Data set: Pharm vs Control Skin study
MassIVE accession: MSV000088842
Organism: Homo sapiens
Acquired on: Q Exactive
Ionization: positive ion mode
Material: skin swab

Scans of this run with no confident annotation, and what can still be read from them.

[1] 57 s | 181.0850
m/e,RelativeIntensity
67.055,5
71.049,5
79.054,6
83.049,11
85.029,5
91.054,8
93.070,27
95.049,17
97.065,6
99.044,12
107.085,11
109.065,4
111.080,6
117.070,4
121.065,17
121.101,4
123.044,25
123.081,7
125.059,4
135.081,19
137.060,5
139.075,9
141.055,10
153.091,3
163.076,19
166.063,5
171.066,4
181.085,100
Mass differences fit H2O to 163.076, CH2O2 to 135.081, C2H4O2 to 121.065, C2H2O3 to 107.085. Low-mass fragments fit 141.055 C7H9O3+, 137.060 C8H9O2+, 135.081 C9H11O+, 125.059 C7H9O2+, 123.044 C7H7O2+, 121.101 C9H13+, 121.065 C8H9O+, 117.070 C9H9+, 111.080 C7H11O+, 109.065 C7H9O+, 107.085 C8H11+, 99.044 C5H7O2+, 97.065 C6H9O+, 95.049 C6H7O+, 93.070 C7H9+, 91.054 C7H7+, 85.029 C4H5O2+, 83.049 C5H7O+, 79.054 C6H7+, 71.049 C4H7O+, 67.055 C5H7+. Commonly read as 91.054 (benzyl or tropylium), though other structures fit. No confident formula. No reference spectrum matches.

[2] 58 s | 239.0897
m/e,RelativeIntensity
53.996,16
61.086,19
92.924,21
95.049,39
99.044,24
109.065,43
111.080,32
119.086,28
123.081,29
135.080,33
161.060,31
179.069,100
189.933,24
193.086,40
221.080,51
Mass differences fit H2O to 221.080, C2H4O2 to 179.069. Low-mass fragments fit 135.080 C9H11O+, 119.086 C9H11+, 111.080 C7H11O+, 109.065 C7H9O+, 99.044 C5H7O2+, 95.049 C6H7O+. No confident formula. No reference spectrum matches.

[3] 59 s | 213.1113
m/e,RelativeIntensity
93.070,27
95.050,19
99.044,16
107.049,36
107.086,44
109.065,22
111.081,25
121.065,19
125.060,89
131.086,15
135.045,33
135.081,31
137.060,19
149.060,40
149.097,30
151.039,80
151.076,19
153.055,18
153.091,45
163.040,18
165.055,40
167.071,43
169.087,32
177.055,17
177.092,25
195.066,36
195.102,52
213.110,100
Mass differences fit H2O to 195.102, C2H4O2 to 153.091. Low-mass fragments fit 169.087 C9H13O3+, 167.071 C9H11O3+, 153.055 C8H9O3+, 149.097 C10H13O+, 125.060 C7H9O2+, 121.065 C8H9O+, 111.081 C7H11O+, 109.065 C7H9O+, 107.086 C8H11+, 107.049 C7H7O+, 99.044 C5H7O2+, 95.050 C6H7O+, 93.070 C7H9+. No confident formula. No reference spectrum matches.

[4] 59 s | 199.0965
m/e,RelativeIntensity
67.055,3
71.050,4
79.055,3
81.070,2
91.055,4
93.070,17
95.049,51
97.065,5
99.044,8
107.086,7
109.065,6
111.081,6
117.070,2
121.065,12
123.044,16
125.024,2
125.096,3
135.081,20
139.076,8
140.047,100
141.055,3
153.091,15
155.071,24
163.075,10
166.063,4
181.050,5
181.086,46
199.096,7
C10H15O4+; most likely C10H14O4 as [M+H]+. No structure assigned. A better scan would help confirm this. Estimated probability 0.85.
Annotated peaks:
  199.096 C10H15O4+ (precursor)
  181.086 C10H13O3+
  163.075 C10H11O2+
  155.071 C8H11O3+
  153.091 C9H13O2+
  140.047 C7H8O3+•
  139.076 C8H11O2+
  135.081 C9H11O+
  123.044 C7H7O2+
  121.065 C8H9O+
  111.081 C7H11O+
  109.065 C7H9O+
  107.086 C8H11+
  99.044 C5H7O2+
  97.065 C6H9O+
  95.049 C6H7O+
  93.070 C7H9+
  71.050 C4H7O+

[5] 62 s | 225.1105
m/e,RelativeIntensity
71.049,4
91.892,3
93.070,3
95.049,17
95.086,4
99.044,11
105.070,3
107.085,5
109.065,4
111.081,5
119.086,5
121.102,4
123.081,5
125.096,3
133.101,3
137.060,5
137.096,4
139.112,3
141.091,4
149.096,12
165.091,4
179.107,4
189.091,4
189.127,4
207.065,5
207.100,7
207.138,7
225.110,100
Mass differences fit H2O to 207.100. Low-mass fragments fit 149.096 C10H13O+, 141.091 C8H13O2+, 139.112 C9H15O+, 137.096 C9H13O+, 133.101 C10H13+, 125.096 C8H13O+, 119.086 C9H11+, 111.081 C7H11O+, 109.065 C7H9O+, 107.085 C8H11+, 105.070 C8H9+, 99.044 C5H7O2+, 95.086 C7H11+, 95.049 C6H7O+, 93.070 C7H9+, 71.049 C4H7O+. Formula candidates: C10H18NaO4+ (77% of fragment height). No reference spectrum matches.

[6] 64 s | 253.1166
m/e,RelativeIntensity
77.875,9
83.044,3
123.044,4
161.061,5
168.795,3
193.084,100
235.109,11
Best ion formula, uncertain: C10H18N2NaO4+. A better scan would help confirm this. Estimated probability 0.80.
Annotated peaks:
  193.084 C9H14NaO3+
  161.061 C10H9O2+
  123.044 C7H7O2+

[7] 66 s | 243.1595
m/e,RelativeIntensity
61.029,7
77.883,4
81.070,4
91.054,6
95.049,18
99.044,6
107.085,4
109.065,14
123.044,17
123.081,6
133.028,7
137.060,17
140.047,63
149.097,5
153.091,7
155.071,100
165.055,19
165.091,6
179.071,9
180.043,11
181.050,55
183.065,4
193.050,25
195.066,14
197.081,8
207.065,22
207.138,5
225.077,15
Best ion formula, uncertain: C13H23O4+. Estimated probability 0.77.
Annotated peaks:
  207.138 C13H19O2+
  165.091 C10H13O2+
  155.071 C8H11O3+
  153.091 C9H13O2+
  149.097 C10H13O+
  140.047 C7H8O3+•
  123.044 C7H7O2+
  109.065 C7H9O+
  99.044 C5H7O2+
  95.049 C6H7O+
  91.054 C7H7+
  61.029 C2H5O2+

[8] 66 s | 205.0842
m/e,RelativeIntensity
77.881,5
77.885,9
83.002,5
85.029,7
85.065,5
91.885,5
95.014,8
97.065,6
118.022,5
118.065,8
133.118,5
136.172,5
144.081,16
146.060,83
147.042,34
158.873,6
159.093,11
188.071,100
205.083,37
Low-mass fragments fit 97.065 C6H9O+, 85.065 C5H9O+, 85.029 C4H5O2+. No confident formula. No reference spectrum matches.

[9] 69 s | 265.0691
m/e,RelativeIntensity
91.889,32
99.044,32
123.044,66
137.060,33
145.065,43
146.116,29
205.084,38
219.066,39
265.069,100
C11H14NaO6+; most likely C11H14O6 as [M+Na]+. No structure assigned. Class: Organooxygen compounds. Another ion of the same compound would help confirm this. Estimated probability 0.88.
Annotated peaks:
  265.069 C11H14NaO6+ (precursor)
  145.065 C10H9O+
  137.060 C8H9O2+
  123.044 C7H7O2+
  99.044 C5H7O2+

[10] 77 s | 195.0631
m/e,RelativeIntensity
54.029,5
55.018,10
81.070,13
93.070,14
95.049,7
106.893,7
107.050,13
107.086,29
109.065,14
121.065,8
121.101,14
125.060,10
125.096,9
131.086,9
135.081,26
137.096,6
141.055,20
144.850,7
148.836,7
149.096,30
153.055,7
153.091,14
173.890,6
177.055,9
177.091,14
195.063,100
Best ion formula, uncertain: C8H12NaO4+.

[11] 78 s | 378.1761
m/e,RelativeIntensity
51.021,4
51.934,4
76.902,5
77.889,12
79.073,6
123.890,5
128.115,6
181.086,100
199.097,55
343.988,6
[M+NH4]+ of C16H24O9; a weak lead is Deoxyloganic acid (Not validated), CC1CCC2C(C(=O)O)=COC(OC3OC(CO)C(O)C(O)C3O)C12 or something close to it. Estimated probability 0.57.
Annotated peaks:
  199.097 C10H15O4+
  181.086 C10H13O3+
Candidates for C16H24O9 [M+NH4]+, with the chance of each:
  Deoxyloganic acid (Not validated), CC1CCC2C(C(=O)O)=COC(OC3OC(CO)C(O)C(O)C3O)C12: 0.57
  something else: 0.43

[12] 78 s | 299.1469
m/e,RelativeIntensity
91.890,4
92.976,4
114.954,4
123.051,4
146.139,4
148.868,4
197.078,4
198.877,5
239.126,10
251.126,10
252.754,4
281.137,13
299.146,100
Best ion formula, uncertain: C13H24NaO6+. Estimated probability 0.80.
Annotated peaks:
  299.146 C13H24NaO6+ (precursor)
  281.137 C13H22NaO5+
  251.126 C12H20NaO4+
  239.126 C11H20NaO4+
  197.078 C8H14NaO4+

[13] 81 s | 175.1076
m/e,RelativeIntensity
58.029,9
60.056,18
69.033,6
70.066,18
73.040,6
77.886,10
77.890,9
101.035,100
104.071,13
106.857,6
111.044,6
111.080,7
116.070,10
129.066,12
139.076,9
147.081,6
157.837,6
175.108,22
Best ion formula, uncertain: C7H15N2O3+. Estimated probability 0.61.
Annotated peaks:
  175.108 C7H15N2O3+ (precursor)
  129.066 C5H9N2O2+
  116.070 C5H10NO2+
  111.044 C6H7O2+
  104.071 C4H10NO2+
  101.035 C3H5N2O2+
  73.040 C2H5N2O+
  70.066 C4H8N+
  69.033 C4H5O+
  58.029 C2H4NO+

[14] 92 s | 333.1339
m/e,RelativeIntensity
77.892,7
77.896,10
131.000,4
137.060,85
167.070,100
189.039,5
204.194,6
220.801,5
Best ion formula, uncertain: C18H21O6+. Estimated probability 0.83.
Annotated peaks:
  189.039 C7H9O6+
  167.070 C9H11O3+
  137.060 C8H9O2+

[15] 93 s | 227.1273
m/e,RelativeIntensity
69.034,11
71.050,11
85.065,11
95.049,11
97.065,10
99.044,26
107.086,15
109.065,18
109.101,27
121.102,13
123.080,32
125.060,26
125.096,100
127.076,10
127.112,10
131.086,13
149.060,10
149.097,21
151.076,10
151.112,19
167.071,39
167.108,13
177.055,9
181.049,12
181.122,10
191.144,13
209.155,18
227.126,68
Formula candidates: C12H19O4+ (78% of fragment height). The first would be C12H18O4 as [M+H]+. Under C12H19O4+: peaks explained: 181.122 C11H17O2+, 167.108 C10H15O2+, 167.071 C9H11O3+, 151.112 C10H15O+, 151.076 C9H11O2+, 149.097 C10H13O+, 149.060 C9H9O2+, 131.086 C10H11+, 127.112 C8H15O+, 127.076 C7H11O2+, 125.096 C8H13O+, 125.060 C7H9O2+, 121.102 C9H13+, 109.101 C8H13+, 109.065 C7H9O+, 107.086 C8H11+, 99.044 C5H7O2+, 97.065 C6H9O+, 95.049 C6H7O+, 85.065 C5H9O+, 71.050 C4H7O+, 69.034 C4H5O+. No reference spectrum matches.

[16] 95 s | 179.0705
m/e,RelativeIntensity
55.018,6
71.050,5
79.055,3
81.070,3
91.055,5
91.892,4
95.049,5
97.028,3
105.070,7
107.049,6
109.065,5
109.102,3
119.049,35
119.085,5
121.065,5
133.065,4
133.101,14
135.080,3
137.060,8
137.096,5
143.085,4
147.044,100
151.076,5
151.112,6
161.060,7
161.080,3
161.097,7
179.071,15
[M+H]+ of C10H10O3; a weak lead is Methyl 4-hydroxycinnamate, COC(=O)C=Cc1ccc(O)cc1 or something close to it. Estimated probability 0.53.
Annotated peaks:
  179.071 C10H11O3+ (precursor)
  161.060 C10H9O2+
  151.076 C9H11O2+
  147.044 C9H7O2+
  137.060 C8H9O2+
  133.065 C9H9O+
  121.065 C8H9O+
  119.049 C8H7O+
  109.065 C7H9O+
  107.049 C7H7O+
  105.070 C8H9+
  95.049 C6H7O+
  91.055 C7H7+
  71.050 C4H7O+
  55.018 C3H3O+
Candidates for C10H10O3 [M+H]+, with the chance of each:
  Methyl 4-hydroxycinnamate, COC(=O)C=Cc1ccc(O)cc1: 0.39
  Coniferyl aldehyde, COc1cc(C=CC=O)ccc1O: 0.07
  something else: 0.54

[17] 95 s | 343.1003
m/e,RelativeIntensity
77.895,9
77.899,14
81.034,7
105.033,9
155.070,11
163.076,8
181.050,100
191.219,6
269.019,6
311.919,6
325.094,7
Formula candidates: C19H19O4S+ (48% of fragment height); C13H20NaO9+ (48% of fragment height). Under C19H19O4S+: fragments: 181.050 C9H9O4+, 163.076 C10H11O2+, 155.070 C8H11O3+, 105.033 C7H5O+, 81.034 C5H5O+. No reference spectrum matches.

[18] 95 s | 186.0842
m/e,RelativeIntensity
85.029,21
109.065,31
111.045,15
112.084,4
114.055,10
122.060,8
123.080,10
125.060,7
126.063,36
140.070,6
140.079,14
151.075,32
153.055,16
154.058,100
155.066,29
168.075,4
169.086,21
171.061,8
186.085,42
Composition C9H13O4+; not identified further. The selected precursor is its M+1 isotope peak.

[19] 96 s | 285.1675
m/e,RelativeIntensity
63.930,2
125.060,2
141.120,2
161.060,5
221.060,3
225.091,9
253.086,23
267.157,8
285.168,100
Mass differences fit H2O to 267.157. No confident formula. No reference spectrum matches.
